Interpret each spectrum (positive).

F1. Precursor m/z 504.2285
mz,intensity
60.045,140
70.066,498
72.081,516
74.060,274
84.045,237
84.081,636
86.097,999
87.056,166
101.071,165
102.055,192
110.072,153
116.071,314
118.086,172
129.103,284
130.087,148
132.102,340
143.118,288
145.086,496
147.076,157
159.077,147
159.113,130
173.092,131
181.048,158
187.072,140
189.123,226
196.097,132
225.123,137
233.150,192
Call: Tentative composition C20H34N5O10+. A better scan would help confirm this. Retention 0.7 min.
Peak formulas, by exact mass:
  60.045 = C2H6NO+
  70.066 = C4H8N+
  72.081 = C4H10N+
  74.060 = C3H8NO+
  84.045 = C4H6NO+
  84.081 = C5H10N+
  86.097 = C5H12N+
  87.056 = C3H7N2O+
  101.071 = C4H9N2O+
  102.055 = C4H8NO2+
  110.072 = C5H8N3+
  116.071 = C5H10NO2+
  118.086 = C5H12NO2+
  129.103 = C6H13N2O+
  130.087 = C6H12NO2+
  132.102 = C6H14NO2+
  143.118 = C7H15N2O+
  145.086 = C7H13O3+
  147.076 = C5H11N2O3+
  159.077 = C6H11N2O3+
  159.113 = C7H15N2O2+
  173.092 = C7H13N2O3+
  181.048 = C7H7N3O3+•
  187.072 = C7H11N2O4+
  189.123 = C8H17N2O3+
  196.097 = C10H14NO3+
  225.123 = C11H17N2O3+
  233.150 = C10H21N2O4+

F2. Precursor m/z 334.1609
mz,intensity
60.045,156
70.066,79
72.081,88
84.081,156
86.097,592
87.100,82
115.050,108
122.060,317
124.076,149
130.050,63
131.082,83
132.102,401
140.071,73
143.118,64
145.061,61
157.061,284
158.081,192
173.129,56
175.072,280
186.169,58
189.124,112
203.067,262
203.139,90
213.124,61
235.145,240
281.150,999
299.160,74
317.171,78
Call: The ion is C13H24N3O7+. Retention 0.8 min.
Peak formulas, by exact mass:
  60.045 = C2H6NO+
  70.066 = C4H8N+
  72.081 = C4H10N+
  84.081 = C5H10N+
  86.097 = C5H12N+
  115.050 = C4H7N2O2+
  122.060 = C7H8NO+
  124.076 = C7H10NO+
  130.050 = C5H8NO3+
  131.082 = C5H11N2O2+
  132.102 = C6H14NO2+
  140.071 = C7H10NO2+
  143.118 = C7H15N2O+
  145.061 = C5H9N2O3+
  157.061 = C6H9N2O3+
  158.081 = C7H12NO3+
  173.129 = C8H17N2O2+
  175.072 = C6H11N2O4+
  189.124 = C8H17N2O3+
  203.067 = C7H11N2O5+
  203.139 = C9H19N2O3+
  213.124 = C10H17N2O3+

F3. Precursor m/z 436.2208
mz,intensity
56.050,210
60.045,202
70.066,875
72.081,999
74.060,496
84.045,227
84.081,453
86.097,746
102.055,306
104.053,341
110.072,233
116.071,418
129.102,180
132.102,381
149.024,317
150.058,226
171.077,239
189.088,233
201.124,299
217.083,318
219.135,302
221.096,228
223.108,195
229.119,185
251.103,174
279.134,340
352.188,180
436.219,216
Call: Fragments with one fitting formula: 116.071 C5H10NO2+, 102.055 C4H8NO2+, 86.097 C5H12N+, 84.081 C5H10N+, 84.045 C4H6NO+, 74.060 C3H8NO+, 72.081 C4H10N+, 70.066 C4H8N+, 60.045 C2H6NO+, 56.050 C3H6N+. Retention 1.3 min.

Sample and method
Species: Mus musculus
Acquired on: QExactive
Study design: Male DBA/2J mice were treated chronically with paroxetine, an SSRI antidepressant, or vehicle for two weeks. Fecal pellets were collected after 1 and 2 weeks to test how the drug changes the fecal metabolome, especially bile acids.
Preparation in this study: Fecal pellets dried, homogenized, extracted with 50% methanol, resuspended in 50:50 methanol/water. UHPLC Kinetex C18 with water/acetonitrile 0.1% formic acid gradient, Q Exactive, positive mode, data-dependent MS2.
Time: 2 weeks
Material: feces
Strain: DBA/2J
Dataset: Mouse Paroxetine administration
